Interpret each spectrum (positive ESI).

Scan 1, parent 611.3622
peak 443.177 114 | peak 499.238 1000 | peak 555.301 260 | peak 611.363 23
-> Ion formula probably C40H52O3P+. tR 990 s.
Peaks: 443.177: C28H28O3P+; 499.238: C32H36O3P+; 555.301: C36H44O3P+ (loss of C4H8); 611.363: precursor
Ranked candidates for C40H51O3P [M+H]+: 0.10 CC(C)(C)c1ccc(OP(Oc2ccc(-c3ccccc3)cc2)Oc2ccc(C(C)(C)C)cc2C(C)(C)C)c(C(C)(C)C)c1 (in silico); 0.90 not listed

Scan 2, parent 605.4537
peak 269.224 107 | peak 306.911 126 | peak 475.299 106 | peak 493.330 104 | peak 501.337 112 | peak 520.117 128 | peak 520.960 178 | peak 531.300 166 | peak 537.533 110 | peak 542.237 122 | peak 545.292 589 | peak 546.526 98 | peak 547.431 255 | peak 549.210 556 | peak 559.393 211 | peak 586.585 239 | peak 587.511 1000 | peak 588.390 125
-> Ion formula probably C40H61O4+. A better scan would help confirm this. Some main peaks are unassigned, so the spectrum may be mixed. tR 1007 s.

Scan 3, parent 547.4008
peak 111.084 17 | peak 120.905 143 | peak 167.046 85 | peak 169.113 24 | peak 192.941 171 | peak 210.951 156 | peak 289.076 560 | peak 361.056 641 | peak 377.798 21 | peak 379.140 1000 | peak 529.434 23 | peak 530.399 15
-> Ion formula probably C30H59O6S+. A better scan would help confirm this. Some main peaks are unassigned, so the spectrum may be mixed. tR 1008 s.

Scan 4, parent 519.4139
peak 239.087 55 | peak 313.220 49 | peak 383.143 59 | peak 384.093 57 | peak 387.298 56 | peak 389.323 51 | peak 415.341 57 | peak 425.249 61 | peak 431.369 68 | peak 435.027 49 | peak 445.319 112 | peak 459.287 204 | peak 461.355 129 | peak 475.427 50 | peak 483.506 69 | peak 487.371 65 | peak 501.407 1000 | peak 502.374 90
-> Ion formula probably C31H55N2O4+. A better scan would help confirm this. tR 1011 s.

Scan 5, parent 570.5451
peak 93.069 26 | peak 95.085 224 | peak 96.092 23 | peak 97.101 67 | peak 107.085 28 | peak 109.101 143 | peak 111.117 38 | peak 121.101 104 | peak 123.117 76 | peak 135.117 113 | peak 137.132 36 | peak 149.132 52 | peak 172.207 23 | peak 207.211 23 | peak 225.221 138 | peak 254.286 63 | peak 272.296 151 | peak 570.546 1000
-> Small ions: 149.132 C11H17+, 137.132 C10H17+, 135.117 C10H15+, 123.117 C9H15+, 121.101 C9H13+, 111.117 C8H15+, 109.101 C8H13+, 107.085 C8H11+, 97.101 C7H13+, 95.085 C7H11+, 93.069 C7H9+. tR 1017 s.

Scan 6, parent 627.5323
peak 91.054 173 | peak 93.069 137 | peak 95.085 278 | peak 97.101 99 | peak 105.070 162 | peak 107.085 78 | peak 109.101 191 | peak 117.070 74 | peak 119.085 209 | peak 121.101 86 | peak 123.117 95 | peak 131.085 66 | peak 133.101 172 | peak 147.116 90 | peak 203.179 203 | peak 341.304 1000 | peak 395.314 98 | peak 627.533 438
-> Ion formula probably C41H71O4+. tR 1025 s.
Peaks: 91.054: C7H7+; 93.069: C7H9+; 95.085: C7H11+; 97.101: C7H13+; 105.070: C8H9+; 107.085: C8H11+; 109.101: C8H13+; 117.070: C9H9+; 119.085: C9H11+; 121.101: C9H13+; 123.117: C9H15+; 131.085: C10H11+; 133.101: C10H13+; 147.116: C11H15+; 203.179: C15H23+; 341.304: C21H41O3+; 395.314: C24H43O4+; 627.533: precursor

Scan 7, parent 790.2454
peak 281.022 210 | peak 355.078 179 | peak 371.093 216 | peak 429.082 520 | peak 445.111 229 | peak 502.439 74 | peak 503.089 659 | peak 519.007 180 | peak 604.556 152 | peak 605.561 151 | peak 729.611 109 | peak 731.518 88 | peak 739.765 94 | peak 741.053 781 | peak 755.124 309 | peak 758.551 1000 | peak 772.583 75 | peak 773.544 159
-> Likely siloxane background ion. A better scan would help confirm this. tR 1027 s.

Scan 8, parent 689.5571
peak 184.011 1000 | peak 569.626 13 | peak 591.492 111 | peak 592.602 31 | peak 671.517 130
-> Ion formula probably C38H78N2O6P+. tR 1030 s.

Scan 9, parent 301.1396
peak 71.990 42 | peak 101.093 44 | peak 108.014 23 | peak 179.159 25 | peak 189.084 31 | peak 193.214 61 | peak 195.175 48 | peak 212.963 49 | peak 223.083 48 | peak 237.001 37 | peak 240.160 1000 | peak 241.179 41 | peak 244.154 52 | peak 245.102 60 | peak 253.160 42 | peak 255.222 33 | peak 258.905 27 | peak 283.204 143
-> Ion formula C16H22NaO4+; adduct and structure open. Another ion of the same compound would help confirm this. tR 1033 s.

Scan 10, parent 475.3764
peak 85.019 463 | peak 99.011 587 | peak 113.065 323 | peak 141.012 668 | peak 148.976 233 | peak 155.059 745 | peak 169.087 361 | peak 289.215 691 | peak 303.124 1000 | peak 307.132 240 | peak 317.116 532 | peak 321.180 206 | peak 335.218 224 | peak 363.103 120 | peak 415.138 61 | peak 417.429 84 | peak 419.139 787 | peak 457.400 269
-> Ion formula C30H51O4+; adduct and structure open. A better scan would help confirm this. Some main peaks are unassigned, so the spectrum may be mixed. tR 1047 s.

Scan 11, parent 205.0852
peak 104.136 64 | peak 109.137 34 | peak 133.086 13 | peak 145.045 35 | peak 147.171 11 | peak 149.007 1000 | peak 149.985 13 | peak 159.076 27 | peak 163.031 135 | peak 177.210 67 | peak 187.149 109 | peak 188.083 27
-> Ion formula C12H13O3+; adduct and structure open. A better scan would help confirm this. Some main peaks are unassigned, so the spectrum may be mixed. tR 1059 s.

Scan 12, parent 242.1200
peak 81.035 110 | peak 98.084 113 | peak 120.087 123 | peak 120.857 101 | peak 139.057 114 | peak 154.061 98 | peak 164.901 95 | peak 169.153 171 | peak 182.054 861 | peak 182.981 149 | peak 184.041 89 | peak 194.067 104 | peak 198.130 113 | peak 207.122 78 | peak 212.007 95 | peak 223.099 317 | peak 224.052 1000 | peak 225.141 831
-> Precursor loses CO2 to 198.130. tR 1066 s.

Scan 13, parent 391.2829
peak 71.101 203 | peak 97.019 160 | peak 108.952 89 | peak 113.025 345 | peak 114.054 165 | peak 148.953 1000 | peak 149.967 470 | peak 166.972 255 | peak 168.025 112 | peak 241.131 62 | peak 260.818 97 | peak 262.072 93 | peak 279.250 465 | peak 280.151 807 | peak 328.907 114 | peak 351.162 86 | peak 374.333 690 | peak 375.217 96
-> Ion formula C24H39O4+; adduct and structure open. A better scan would help confirm this. Some main peaks are unassigned, so the spectrum may be mixed. tR 1068 s.

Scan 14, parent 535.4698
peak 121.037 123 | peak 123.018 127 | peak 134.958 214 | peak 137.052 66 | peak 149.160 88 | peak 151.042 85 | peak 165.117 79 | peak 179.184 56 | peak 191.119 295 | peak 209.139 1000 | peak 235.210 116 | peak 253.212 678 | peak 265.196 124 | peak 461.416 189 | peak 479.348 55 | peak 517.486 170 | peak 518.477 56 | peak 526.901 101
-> Ion formula C34H63O4+; adduct and structure open. A better scan would help confirm this. Some main peaks are unassigned, so the spectrum may be mixed. tR 1079 s.

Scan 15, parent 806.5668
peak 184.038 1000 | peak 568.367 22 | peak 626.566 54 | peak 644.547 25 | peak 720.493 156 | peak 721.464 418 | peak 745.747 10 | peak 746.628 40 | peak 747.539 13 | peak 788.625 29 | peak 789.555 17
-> Ion formula probably C46H81NO8P+. A better scan would help confirm this. tR 1084 s.

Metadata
Mass spectrometer: LTQ Velos ETD
Run type: pooled QC
Method: LC-MS/MS lipidomics, positive mode
Project: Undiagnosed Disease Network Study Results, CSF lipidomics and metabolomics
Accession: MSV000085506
